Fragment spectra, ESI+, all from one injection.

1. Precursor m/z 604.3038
• peak 70.066 I=193 [C4H8N+]
• peak 84.044 I=65 [C4H6NO+]
• peak 86.096 I=374 [C5H12N+]
• peak 120.081 I=1000 [C8H10N+]
• peak 121.084 I=192
• peak 136.076 I=137 [C8H10NO+]
• peak 155.083 I=78
• peak 183.149 I=122 [C10H19N2O+]
• peak 229.155 I=135 [C11H21N2O3+]
• peak 245.113 I=160 [C10H17N2O5+]
• peak 265.155 I=345 [C14H21N2O3+]
• peak 266.158 I=61
• peak 312.150 I=62
• peak 340.151 I=89
• peak 342.238 I=183 [C17H32N3O4+]
• peak 459.226 I=164
• peak 460.223 I=103 [C27H30N3O4+]
• peak 487.217 I=445 [C24H31N4O7+]
• peak 488.219 I=102
• peak 586.288 I=61 [C29H40N5O8+]
• peak 602.319 I=86
• peak 604.302 I=87 [C29H42N5O9+ (precursor)]
Assignment: Ion C29H42N5O9+, likely [M+H]+ of C29H41N5O9; structure open. (p = 0.73). Observed at 3.4 min.

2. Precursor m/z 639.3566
• peak 70.065 I=157 [C4H8N+]
• peak 116.070 I=59 [C5H10NO2+]
• peak 120.080 I=35 [C8H10N+]
• peak 132.081 I=495 [C9H10N+]
• peak 133.083 I=41
• peak 167.081 I=103 [C8H11N2O2+]
• peak 183.149 I=40 [C10H19N2O+]
• peak 201.139 I=710 [C13H17N2+]
• peak 202.142 I=114
• peak 229.133 I=205 [C14H17N2O+]
• peak 229.152 I=113
• peak 230.114 I=163 [C9H16N3O4+]
• peak 230.134 I=37
• peak 244.129 I=51 [C10H18N3O4+]
• peak 257.129 I=256 [C15H17N2O2+]
• peak 258.162 I=42
• peak 298.176 I=50 [C14H24N3O4+]
• peak 344.179 I=67
• peak 395.229 I=44 [C19H31N4O5+]
• peak 526.262 I=53
• peak 539.289 I=38
• peak 639.350 I=1000 [C33H47N6O7+ (precursor)]
Assignment: Tentative composition C33H47N6O7+. (p = 0.72). Observed at 3.6 min.

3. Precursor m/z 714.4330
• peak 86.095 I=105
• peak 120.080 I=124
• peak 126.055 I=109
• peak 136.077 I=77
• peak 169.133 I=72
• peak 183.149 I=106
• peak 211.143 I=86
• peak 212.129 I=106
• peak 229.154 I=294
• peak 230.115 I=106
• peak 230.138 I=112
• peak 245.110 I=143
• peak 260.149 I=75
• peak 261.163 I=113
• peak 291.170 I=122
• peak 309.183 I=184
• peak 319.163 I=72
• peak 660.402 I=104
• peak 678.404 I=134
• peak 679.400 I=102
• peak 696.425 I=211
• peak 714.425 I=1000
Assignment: Mass differences fit 2 H2O to 678.404. Small ions: 120.080 C8H10N+, 86.095 C5H12N+. Commonly read as 120.080 (phenylalanine immonium), 86.095 (leucine or isoleucine immonium), though other structures fit. No formula scored well. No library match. Observed at 3.6 min.

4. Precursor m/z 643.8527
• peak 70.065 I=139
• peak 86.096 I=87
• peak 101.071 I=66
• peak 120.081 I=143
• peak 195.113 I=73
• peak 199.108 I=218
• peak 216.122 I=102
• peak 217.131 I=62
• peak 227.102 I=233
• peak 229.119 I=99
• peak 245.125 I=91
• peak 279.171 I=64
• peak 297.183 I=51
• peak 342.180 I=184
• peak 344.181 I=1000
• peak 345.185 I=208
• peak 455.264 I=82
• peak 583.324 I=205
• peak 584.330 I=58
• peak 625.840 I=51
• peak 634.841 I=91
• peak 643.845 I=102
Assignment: Small ions: 120.081 C8H10N+, 101.071 C4H9N2O+, 86.096 C5H12N+, 70.065 C4H8N+. No formula scored well. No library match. Observed at 3.6 min.

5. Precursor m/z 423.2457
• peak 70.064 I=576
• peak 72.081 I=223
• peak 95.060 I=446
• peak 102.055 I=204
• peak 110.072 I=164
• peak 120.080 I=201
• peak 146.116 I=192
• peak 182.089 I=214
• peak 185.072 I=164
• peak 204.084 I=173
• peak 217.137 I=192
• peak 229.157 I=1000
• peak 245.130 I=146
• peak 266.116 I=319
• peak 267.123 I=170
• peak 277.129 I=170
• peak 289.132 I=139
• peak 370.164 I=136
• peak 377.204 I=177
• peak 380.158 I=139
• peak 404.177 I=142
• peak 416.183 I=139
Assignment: Small ions: 120.080 C8H10N+, 102.055 C4H8NO2+, 95.060 C5H7N2+, 72.081 C4H10N+, 70.064 C4H8N+. Commonly read as 120.080 (phenylalanine immonium), 70.064 (proline immonium), though other structures fit. No formula scored well. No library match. Observed at 3.6 min.

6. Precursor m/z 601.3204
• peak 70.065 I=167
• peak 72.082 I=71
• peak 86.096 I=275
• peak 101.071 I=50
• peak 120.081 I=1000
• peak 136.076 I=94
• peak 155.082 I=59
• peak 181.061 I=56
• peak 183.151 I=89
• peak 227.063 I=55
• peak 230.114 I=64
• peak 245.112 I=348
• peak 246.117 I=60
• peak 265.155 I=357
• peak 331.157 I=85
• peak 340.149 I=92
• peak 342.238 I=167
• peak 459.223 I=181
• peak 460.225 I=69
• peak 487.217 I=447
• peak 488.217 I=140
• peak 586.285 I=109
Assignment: Small ions: 136.076 C8H10NO+, 120.081 C8H10N+, 101.071 C4H9N2O+, 86.096 C5H12N+, 70.065 C4H8N+. Commonly read as 120.081 (phenylalanine immonium), 86.096 (leucine or isoleucine immonium), 70.065 (proline immonium), though other structures fit. No formula scored well. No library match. Observed at 3.5 min.

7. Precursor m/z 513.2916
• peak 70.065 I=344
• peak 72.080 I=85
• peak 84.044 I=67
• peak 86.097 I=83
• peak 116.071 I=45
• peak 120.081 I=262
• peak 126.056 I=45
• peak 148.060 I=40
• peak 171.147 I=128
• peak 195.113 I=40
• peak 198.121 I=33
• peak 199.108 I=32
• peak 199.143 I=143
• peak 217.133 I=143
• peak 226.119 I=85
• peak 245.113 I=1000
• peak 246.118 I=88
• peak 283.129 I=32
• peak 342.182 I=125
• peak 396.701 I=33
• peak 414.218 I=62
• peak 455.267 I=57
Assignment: Small ions: 120.081 C8H10N+, 86.097 C5H12N+, 84.044 C4H6NO+, 72.080 C4H10N+, 70.065 C4H8N+. Commonly read as 120.081 (phenylalanine immonium), 70.065 (proline immonium), though other structures fit. No formula scored well. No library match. Observed at 3.3 min.

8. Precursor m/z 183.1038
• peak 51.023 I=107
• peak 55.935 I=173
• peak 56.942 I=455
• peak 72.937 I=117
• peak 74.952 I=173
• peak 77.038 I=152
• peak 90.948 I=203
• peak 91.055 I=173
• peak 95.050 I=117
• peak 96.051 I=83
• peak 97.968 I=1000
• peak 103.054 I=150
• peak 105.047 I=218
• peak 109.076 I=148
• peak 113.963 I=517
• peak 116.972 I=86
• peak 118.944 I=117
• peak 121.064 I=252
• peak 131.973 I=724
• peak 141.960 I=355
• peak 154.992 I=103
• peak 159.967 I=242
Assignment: Ion C10H15O3+, likely [M+H]+ of C10H14O3; structure open. Much of the strong signal is not assigned to this ion. Observed at 3.3 min.

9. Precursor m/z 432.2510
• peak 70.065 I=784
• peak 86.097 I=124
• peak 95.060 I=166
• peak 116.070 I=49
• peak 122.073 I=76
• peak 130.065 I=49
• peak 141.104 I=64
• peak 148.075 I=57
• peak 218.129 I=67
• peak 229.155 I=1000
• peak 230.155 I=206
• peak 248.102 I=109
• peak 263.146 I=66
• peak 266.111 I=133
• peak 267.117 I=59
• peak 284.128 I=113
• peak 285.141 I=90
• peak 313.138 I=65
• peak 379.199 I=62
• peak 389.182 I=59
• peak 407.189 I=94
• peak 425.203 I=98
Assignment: Small ions: 95.060 C5H7N2+, 86.097 C5H12N+, 70.065 C4H8N+. Commonly read as 70.065 (proline immonium), though other structures fit. No formula scored well. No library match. Observed at 3.6 min.

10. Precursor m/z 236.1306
• peak 71.049 I=47 [C4H7O+]
• peak 91.054 I=61 [C7H7+]
• peak 93.069 I=45 [C7H9+]
• peak 103.054 I=278 [C8H7+]
• peak 120.081 I=1000 [C8H10N+]
• peak 121.083 I=88
• peak 131.046 I=48
• peak 166.084 I=156
• peak 221.150 I=37
Assignment: [M+H]+ of C13H17NO3; a weak lead is Phe-C4:0, CCCC(=O)NC(Cc1ccccc1)C(=O)O or something close to it. A better scan would help confirm this. (p = 0.65). Observed at 3.5 min.
Possible structures for C13H17NO3 [M+H]+ (probability): 0.39 Phe-C4:0, CCCC(=O)NC(Cc1ccccc1)C(=O)O | 0.05 2-(2-methylpropanoylamino)-3-phenylpropanoic acid, CC(C)C(=O)NC(Cc1ccccc1)C(=O)O | 0.56 other

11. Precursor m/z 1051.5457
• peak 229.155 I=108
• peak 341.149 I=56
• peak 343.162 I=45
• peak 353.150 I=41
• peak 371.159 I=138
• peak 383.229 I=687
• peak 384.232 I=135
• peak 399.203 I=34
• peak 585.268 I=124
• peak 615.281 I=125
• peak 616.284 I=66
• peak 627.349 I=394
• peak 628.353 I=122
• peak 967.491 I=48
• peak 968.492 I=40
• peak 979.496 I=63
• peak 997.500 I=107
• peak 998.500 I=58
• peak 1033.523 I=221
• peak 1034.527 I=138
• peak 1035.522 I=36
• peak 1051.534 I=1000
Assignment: Mass differences fit H2O to 1033.523, 3 H2O to 997.500. No formula scored well. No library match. Observed at 3.6 min.

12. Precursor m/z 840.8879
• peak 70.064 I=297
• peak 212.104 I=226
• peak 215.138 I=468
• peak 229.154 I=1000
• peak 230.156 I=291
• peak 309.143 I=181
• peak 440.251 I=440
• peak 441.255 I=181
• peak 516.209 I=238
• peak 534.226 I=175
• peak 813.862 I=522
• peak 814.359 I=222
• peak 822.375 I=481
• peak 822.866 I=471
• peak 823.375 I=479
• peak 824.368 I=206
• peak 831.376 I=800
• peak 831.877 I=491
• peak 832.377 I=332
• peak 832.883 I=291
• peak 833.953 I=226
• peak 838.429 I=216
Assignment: Mass differences fit H2O to 822.866. Small ions: 70.064 C4H8N+. Commonly read as 70.064 (proline immonium), though other structures fit. No formula scored well. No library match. Observed at 3.3 min.

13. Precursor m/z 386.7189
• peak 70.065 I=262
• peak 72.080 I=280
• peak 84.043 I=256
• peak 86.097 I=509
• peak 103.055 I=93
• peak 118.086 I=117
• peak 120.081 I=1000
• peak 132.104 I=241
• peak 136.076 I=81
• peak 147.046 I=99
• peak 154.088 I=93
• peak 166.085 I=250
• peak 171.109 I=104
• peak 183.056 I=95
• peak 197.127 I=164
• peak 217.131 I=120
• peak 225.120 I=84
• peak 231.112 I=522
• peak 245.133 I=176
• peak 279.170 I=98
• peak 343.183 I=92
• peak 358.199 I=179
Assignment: Small ions: 136.076 C8H10NO+, 120.081 C8H10N+, 118.086 C5H12NO2+, 103.055 C8H7+, 86.097 C5H12N+, 72.080 C4H10N+, 70.065 C4H8N+. Commonly read as 120.081 (phenylalanine immonium), 86.097 (leucine or isoleucine immonium), 70.065 (proline immonium), though other structures fit. No formula scored well. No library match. Observed at 3.5 min.

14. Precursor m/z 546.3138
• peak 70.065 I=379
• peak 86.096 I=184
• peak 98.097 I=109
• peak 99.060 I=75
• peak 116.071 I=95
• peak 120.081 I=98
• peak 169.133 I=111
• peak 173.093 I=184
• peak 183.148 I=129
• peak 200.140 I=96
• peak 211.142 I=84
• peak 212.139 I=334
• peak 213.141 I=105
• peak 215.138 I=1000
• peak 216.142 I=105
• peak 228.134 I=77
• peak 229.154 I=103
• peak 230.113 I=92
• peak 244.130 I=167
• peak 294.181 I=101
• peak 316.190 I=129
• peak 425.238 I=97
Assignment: Small ions: 120.081 C8H10N+, 116.071 C5H10NO2+, 98.097 C6H12N+, 86.096 C5H12N+, 70.065 C4H8N+. Commonly read as 86.096 (leucine or isoleucine immonium), 70.065 (proline immonium), though other structures fit. No formula scored well. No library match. Observed at 3.3 min.

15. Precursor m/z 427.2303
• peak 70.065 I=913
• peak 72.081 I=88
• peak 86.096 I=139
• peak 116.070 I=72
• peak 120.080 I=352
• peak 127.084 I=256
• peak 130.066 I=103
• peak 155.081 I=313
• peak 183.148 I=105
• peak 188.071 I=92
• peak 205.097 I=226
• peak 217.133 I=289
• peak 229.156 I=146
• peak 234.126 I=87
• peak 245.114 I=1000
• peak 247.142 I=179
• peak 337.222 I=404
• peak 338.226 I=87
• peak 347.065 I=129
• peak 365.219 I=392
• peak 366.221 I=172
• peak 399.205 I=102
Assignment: Small ions: 130.066 C9H8N+, 120.080 C8H10N+, 116.070 C5H10NO2+, 86.096 C5H12N+, 72.081 C4H10N+, 70.065 C4H8N+. Commonly read as 120.080 (phenylalanine immonium), 70.065 (proline immonium), though other structures fit. Ranked ion formulas (unconfirmed): C21H35N2O5S+ (score 0.13, explains 87%). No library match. Observed at 3.4 min.

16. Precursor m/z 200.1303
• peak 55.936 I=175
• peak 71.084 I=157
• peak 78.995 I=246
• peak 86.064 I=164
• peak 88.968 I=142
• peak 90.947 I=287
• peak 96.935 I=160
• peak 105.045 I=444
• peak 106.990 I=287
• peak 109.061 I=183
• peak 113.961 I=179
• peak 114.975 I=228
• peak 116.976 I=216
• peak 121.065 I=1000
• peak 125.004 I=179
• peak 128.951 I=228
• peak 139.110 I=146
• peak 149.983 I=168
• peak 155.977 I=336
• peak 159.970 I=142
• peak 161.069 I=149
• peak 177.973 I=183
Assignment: The ion is C10H18NO3+. Much of the strong signal is not assigned to this ion. Observed at 3.4 min.

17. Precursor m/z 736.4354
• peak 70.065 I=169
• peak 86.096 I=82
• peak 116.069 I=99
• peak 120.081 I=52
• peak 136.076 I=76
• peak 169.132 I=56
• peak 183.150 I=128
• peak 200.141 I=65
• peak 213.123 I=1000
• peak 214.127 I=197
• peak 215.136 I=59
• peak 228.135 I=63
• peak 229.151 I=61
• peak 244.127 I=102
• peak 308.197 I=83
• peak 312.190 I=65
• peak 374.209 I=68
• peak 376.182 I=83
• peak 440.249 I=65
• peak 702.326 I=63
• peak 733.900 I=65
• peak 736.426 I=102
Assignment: Small ions: 136.076 C8H10NO+, 120.081 C8H10N+, 116.069 C5H10NO2+, 86.096 C5H12N+, 70.065 C4H8N+. Commonly read as 70.065 (proline immonium), though other structures fit. No formula scored well. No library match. Observed at 3.6 min.

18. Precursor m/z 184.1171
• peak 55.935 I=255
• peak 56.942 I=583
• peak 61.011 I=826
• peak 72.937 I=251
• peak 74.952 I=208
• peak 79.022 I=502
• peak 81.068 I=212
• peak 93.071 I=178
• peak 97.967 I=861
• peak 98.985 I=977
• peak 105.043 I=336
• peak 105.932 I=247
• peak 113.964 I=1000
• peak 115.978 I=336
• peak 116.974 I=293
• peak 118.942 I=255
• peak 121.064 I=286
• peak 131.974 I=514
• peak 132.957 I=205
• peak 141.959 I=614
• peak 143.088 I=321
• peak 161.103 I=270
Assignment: Small ions: 93.071 C7H9+. No formula scored well. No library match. Observed at 3.5 min.

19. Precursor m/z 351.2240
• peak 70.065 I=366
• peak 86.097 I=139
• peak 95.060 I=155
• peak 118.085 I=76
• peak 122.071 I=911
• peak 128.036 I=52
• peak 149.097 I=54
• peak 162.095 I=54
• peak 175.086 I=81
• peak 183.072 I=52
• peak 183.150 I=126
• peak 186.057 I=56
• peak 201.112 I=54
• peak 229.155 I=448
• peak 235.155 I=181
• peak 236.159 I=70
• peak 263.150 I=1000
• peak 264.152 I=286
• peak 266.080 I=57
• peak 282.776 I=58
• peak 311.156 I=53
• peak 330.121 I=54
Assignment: Small ions: 149.097 C10H13O+, 118.085 C5H12NO2+, 95.060 C5H7N2+, 86.097 C5H12N+, 70.065 C4H8N+. Commonly read as 70.065 (proline immonium), though other structures fit. No formula scored well. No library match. Observed at 3.4 min.

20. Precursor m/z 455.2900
• peak 70.065 I=358 [C4H8N+]
• peak 72.081 I=436 [C4H10N+]
• peak 84.042 I=64
• peak 86.096 I=600 [C5H12N+]
• peak 120.082 I=86 [C8H10N+]
• peak 127.038 I=65
• peak 129.066 I=69 [C5H9N2O2+]
• peak 132.101 I=103 [C6H14NO2+]
• peak 169.131 I=73
• peak 197.131 I=138
• peak 215.137 I=98
• peak 225.120 I=150
• peak 229.154 I=1000 [C11H21N2O3+]
• peak 230.113 I=80 [C9H16N3O4+]
• peak 230.158 I=112
• peak 231.170 I=217 [C11H23N2O3+]
• peak 232.174 I=115
• peak 324.193 I=312
• peak 325.194 I=76
• peak 338.208 I=98 [C17H28N3O4+]
• peak 363.152 I=70
• peak 436.228 I=63
Assignment: Tentative composition C22H39N4O6+. (p = 0.60). Observed at 3.5 min.

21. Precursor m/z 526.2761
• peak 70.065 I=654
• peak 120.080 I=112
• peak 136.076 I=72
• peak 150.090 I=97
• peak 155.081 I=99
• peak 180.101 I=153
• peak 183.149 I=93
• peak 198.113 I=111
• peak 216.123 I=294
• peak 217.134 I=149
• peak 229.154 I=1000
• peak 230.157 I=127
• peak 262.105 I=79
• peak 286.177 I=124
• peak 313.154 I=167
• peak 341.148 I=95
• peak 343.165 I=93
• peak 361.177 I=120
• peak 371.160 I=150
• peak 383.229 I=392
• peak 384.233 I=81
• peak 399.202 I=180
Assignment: Small ions: 120.080 C8H10N+, 70.065 C4H8N+. Commonly read as 70.065 (proline immonium), though other structures fit. No formula scored well. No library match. Observed at 3.6 min.

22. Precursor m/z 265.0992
• peak 70.065 I=129
• peak 91.053 I=62 [C7H7+]
• peak 109.100 I=43
• peak 115.053 I=56
• peak 120.080 I=49
• peak 127.084 I=96
• peak 140.050 I=151 [C10H6N+]
• peak 152.060 I=44
• peak 153.058 I=31
• peak 155.082 I=35
• peak 167.060 I=189 [C11H7N2+]
• peak 168.065 I=106
• peak 185.068 I=74
• peak 205.076 I=340 [C14H9N2+]
• peak 206.083 I=424 [C14H10N2+•]
• peak 207.088 I=83
• peak 209.107 I=51 [C14H13N2+]
• peak 218.089 I=69
• peak 219.094 I=181
• peak 220.097 I=87
• peak 247.086 I=107 [C16H11N2O+]
• peak 265.097 I=1000 [C16H13N2O2+ (precursor)]
Assignment: Likely Perlolyrine, OCc1ccc(-c2nccc3c2[nH]c2ccccc23)o1 (C16H12N2O2, [M+H]+). (p = 0.71). Observed at 3.3 min.
Possible structures for C16H12N2O2 [M+H]+ (probability): 0.71 Perlolyrine, OCc1ccc(-c2nccc3c2[nH]c2ccccc23)o1 | 0.03 [2-(9H-pyrido[3,4-b]indol-1-yl)furan-3-yl]methanol, OCc1ccoc1-c1nccc2c1[nH]c1ccccc12 | 0.26 other

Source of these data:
Acquired on: Xevo G2 Q-Tof
Run type: medium control
Study: Stachybotrys at
